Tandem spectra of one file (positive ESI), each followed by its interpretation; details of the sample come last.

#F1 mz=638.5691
strong (>30%): 339.2902 [C24H37N+•] 621.5795 603.5549 [C39H73NO3+•]
medium (5-30%): 311.3078 620.9119 283.2708
weak (<5%): 582.2947
What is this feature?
Best ion formula, uncertain: C39H76NO5+. Retention time: 1396 s.

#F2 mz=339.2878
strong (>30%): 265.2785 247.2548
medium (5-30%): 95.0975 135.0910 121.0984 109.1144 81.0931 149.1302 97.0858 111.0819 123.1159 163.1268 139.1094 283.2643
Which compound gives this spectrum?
Ion formula C21H39O3+; adduct and structure open. A better scan would help confirm this. Some main peaks are unassigned, so the spectrum may be mixed. Retention time: 1399 s.

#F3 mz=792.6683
strong (>30%): 264.2681 [C18H34N+]
medium (5-30%): 252.2683 [C17H34N+] 282.2789 [C18H36NO+]
weak (<5%): 614.6224 [C42H80NO+] 265.2716 630.6180 612.6073 667.6193 600.6074 266.2838 668.6223 792.6759 [C48H90NO7+ (precursor)]
Which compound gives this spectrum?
Likely the lipid HexCer 42:2;O2 (C48H91NO8, [M+H-H2O]+). Retention time: 1405 s.

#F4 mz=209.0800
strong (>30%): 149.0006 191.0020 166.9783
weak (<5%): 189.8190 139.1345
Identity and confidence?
Ion formula C11H13O4+; adduct and structure open. A better scan would help confirm this. Some main peaks are unassigned, so the spectrum may be mixed. Retention time: 1415 s.

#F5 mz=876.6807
strong (>30%): 184.0481
medium (5-30%): 526.3174 590.4677 [C36H65NO3P+] 816.6686
weak (<5%): 817.6336 577.5212 601.4881 795.6773 796.6930 825.5247 815.9182 750.5999 826.7552 542.4477
What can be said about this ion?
Best ion formula, uncertain: C52H95NO7P+. A better scan would help confirm this. Retention time: 1420 s.

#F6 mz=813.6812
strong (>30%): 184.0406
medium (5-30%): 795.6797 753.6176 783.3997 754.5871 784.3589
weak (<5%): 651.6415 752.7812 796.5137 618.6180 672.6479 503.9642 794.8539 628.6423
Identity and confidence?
Best ion formula, uncertain: C47H94N2O6P+. A better scan would help confirm this. Retention time: 1420 s.

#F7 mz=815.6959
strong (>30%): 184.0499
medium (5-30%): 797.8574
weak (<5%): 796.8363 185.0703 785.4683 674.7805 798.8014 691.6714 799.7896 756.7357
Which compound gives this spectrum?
Tentatively the lipid SM 42:1;O2 (C47H95N2O6P, [M+H]+). A better scan would help confirm this. Retention time: 1425 s.

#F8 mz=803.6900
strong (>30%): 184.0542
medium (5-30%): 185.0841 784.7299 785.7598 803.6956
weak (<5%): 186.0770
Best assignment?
Best ion formula, uncertain: C46H94N2O6P+. The selected precursor is its M+2 isotope peak. Retention time: 1429 s.

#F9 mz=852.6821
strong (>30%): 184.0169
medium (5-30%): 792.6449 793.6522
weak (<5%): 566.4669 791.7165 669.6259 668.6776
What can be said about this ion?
Best ion formula, uncertain: C50H95NO7P+. A better scan would help confirm this. Retention time: 1432 s.

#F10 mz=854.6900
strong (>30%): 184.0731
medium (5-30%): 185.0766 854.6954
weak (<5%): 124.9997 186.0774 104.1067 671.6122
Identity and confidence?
Likely the lipid PC O-42:4 (C50H94NO7P, [M+H]+). The selected precursor is its M+2 isotope peak. Retention time: 1433 s.

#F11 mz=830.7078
strong (>30%): 668.7003 [C42H90N3O2+] 787.6227 184.0439
medium (5-30%): 689.6890 [C45H89N2O2+] 830.6984 812.8015 185.0203 [C4H10O6P+]
weak (<5%): 707.7477 470.4141 186.1325 481.3248 771.6333 813.7570 650.6689
Annotation?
Best ion formula, uncertain: C47H97N3O6P+. This ion alone may not settle the call. Retention time: 1434 s.

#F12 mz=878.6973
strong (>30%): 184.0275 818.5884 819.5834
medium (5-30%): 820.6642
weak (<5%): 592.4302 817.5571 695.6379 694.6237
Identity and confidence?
Best ion formula, uncertain: C52H97NO7P+. A better scan would help confirm this. Retention time: 1435 s.

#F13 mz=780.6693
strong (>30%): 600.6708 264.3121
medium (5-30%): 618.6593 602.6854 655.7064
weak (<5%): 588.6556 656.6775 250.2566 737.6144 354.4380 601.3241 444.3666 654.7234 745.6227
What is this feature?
Ion formula C47H90NO7+; adduct and structure open. A better scan would help confirm this. Retention time: 1437 s.

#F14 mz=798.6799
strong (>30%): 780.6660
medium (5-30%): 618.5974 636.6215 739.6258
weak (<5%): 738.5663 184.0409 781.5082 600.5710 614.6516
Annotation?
Best ion formula, uncertain: C47H92NO8+. Retention time: 1438 s.

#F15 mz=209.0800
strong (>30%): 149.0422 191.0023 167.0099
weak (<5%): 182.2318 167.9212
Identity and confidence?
Likely siloxane background ion. Retention time: 1441 s.

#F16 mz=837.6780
strong (>30%): 654.6152 778.6074 [C44H86NNaO6P+]
medium (5-30%): 655.6198 146.9816 [C2H5NaO4P+] 779.6132
weak (<5%): 837.6821 [C47H95N2NaO6P+ (precursor)] 614.6227 632.6348
Identity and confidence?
Likely the lipid SM 42:1;O2 (C47H95N2O6P, [M+Na]+). Retention time: 1450 s.

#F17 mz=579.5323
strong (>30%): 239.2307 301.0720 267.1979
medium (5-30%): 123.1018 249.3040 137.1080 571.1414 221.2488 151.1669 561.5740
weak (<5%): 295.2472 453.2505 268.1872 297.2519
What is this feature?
Ion formula C37H71O4+; adduct and structure open. A better scan would help confirm this. Retention time: 1456 s.

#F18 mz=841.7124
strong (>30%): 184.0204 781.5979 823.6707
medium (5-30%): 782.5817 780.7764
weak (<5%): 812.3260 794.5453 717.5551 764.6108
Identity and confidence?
Ion formula C49H98N2O6P+; adduct and structure open. A better scan would help confirm this. Some main peaks are unassigned, so the spectrum may be mixed. Retention time: 1458 s.

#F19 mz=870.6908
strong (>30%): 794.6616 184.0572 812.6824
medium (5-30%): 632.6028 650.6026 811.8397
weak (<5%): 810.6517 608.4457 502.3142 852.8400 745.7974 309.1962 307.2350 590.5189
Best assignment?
Best ion formula, uncertain: C50H97NO8P+. A better scan would help confirm this. Retention time: 1459 s.

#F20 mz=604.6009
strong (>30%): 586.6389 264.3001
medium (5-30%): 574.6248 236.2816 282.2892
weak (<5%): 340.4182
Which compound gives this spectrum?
Ion formula C40H78NO2+; adduct and structure open. A better scan would help confirm this. Some main peaks are unassigned, so the spectrum may be mixed. Retention time: 1465 s.

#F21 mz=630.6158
strong (>30%): 612.5849 [C42H76O2+•] 262.2986
medium (5-30%): 600.5963 264.2447 280.2791
weak (<5%): 368.4009 613.2889 630.6141 [C42H80NO2+ (precursor)] 250.2984 282.2631
Which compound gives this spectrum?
Likely the lipid Cer 42:2;O2 (C42H81NO3, [M+H-H2O]+). A better scan would help confirm this. Retention time: 1470 s.

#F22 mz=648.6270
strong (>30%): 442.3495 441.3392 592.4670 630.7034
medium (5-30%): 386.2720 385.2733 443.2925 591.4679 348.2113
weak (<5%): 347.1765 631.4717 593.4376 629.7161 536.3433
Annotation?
Ion formula C42H82NO3+; adduct and structure open. A better scan would help confirm this. Retention time: 1474 s.

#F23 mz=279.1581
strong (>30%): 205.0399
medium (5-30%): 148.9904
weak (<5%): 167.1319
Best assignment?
Best ion formula, uncertain: C16H23O4+. Some main peaks are unassigned, so the spectrum may be mixed. Retention time: 1476 s.

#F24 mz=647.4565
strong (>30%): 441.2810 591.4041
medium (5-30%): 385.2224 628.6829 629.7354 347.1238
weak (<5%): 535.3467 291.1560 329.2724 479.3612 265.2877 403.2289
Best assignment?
Ion formula C42H64O3P+; adduct and structure open. A better scan would help confirm this. Retention time: 1485 s.

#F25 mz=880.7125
strong (>30%): 183.9943
medium (5-30%): 820.7189 821.6848
weak (<5%): 594.4654 [C35H65NO4P+] 819.6189 697.6494 863.7413 862.7960 607.5039 822.5529 597.4628 861.9380 598.4606
Best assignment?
Tentatively the lipid PC O-44:4 (C52H98NO7P, [M+H]+). A better scan would help confirm this. Retention time: 1486 s.

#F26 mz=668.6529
strong (>30%): 650.6437 [C42H84NO3+] 300.2890 [C18H38NO2+] 282.2787 [C18H36NO+] 264.2682 [C18H34N+]
medium (5-30%): 318.2996 [C18H40NO3+] 632.6331 [C42H82NO2+] 368.3882 [C24H50NO+] 265.2520 [C18H33O+] 311.2939 [C20H39O2+] 283.2626 [C18H35O2+]
weak (<5%): 252.2680 [C17H34N+] 95.0851 614.6229 270.2787
What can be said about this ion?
Likely the lipid Cer 42:0;O3 (C42H85NO4, [M+H]+). Retention time: 1488 s.

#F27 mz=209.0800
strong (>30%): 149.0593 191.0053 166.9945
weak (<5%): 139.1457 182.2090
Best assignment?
Ion formula C11H13O4+; adduct and structure open. Some main peaks are unassigned, so the spectrum may be mixed. Retention time: 1494 s.

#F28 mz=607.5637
strong (>30%): 607.5654 [C39H75O4+ (precursor)] 95.0852 [C7H11+]
medium (5-30%): 109.1009 [C8H13+] 97.1008 [C7H13+] 267.2680 [C18H35O+] 123.1167 [C9H15+] 111.1166 [C8H15+] 137.1324 [C10H17+]
weak (<5%): 249.2576 [C18H33+] 151.1480 [C11H19+] 268.2717 125.1323 [C9H17+] 96.0885 110.1043
Identity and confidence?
Ion formula C39H75O4+; adduct and structure open. Likely class: Glycerolipids. Retention time: 1495 s.

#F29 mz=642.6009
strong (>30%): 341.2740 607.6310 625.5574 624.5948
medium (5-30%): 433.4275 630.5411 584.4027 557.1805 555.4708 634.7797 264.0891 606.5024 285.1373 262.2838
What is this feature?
Best ion formula, uncertain: C39H80NO5+. Retention time: 1499 s.

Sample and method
Species: Homo sapiens
Mass spectrometer: LTQ Velos ETD
This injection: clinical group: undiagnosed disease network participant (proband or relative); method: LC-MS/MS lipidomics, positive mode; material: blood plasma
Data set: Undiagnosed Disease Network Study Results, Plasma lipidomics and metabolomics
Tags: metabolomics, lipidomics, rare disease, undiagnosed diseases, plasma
